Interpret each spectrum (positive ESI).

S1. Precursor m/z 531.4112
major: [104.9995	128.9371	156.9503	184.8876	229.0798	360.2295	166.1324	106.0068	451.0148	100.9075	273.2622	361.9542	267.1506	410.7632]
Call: Ion formula probably C30H59O5S+. This scan alone may not settle the call. Much of the strong signal is not assigned to this ion. Retention time: 6.9 min.

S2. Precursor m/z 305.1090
major: [169.0773	153.1026	96.9497	100.0209 [C4H6NS+]	170.0820]
minor: [154.0589	303.1499	159.1223	118.9825	76.9589	155.1057	169.0312	91.0499	104.9277]
Call: Likely diazinon, CCOP(=S)(OCC)Oc1cc(C)nc(C(C)C)n1 (C12H21N2O3PS, [M+H]+). Retention time: 6.4 min.
Chance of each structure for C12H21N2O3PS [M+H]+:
  diazinon, CCOP(=S)(OCC)Oc1cc(C)nc(C(C)C)n1 0.73
  other 0.27

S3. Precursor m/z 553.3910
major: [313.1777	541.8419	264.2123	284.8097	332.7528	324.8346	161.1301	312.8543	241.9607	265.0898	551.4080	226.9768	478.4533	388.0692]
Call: Ion formula probably C30H58NaO5S+. This ion alone may not settle the call. Much of the strong signal is not assigned to this ion. Retention time: 6.7 min.

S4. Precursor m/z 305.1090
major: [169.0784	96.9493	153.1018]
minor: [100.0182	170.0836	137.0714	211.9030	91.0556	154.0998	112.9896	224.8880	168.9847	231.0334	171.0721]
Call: [M+H]+ of C12H21N2O3PS; best candidate, uncertain: diazinon, CCOP(=S)(OCC)Oc1cc(C)nc(C(C)C)n1. Retention time: 6.3 min.
Chance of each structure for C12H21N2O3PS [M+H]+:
  diazinon, CCOP(=S)(OCC)Oc1cc(C)nc(C(C)C)n1 0.69
  CCOP(=S)(OCC)Oc1cnc(C(C)(C)C)nc1 0.11
  other 0.20

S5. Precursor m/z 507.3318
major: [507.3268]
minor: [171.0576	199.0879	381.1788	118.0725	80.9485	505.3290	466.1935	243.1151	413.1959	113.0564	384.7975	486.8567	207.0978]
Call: Ion formula probably C29H47O7+. This scan alone may not settle the call. Retention time: 6.2 min.

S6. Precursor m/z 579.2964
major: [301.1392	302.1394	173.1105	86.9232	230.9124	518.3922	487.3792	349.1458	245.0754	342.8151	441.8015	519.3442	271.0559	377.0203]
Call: Ion formula probably C32H44NaO8+. This scan alone may not settle the call. Much of the strong signal is not assigned to this ion. Retention time: 6.2 min.

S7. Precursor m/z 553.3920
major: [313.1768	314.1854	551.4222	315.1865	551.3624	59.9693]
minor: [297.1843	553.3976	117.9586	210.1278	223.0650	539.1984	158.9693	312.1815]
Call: Ion formula probably C30H58NaO5S+. This ion alone may not settle the call. Retention time: 6.9 min.

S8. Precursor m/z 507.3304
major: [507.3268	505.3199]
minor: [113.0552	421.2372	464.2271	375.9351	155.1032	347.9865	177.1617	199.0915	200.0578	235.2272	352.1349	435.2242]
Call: Ion formula probably C29H47O7+. This scan alone may not settle the call. Retention time: 6.2 min.

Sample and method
Instrument: maXis
Extract: methanol
Run type: standard
Dose: 10 µM
Title: NIH Pharmacologically Active Library
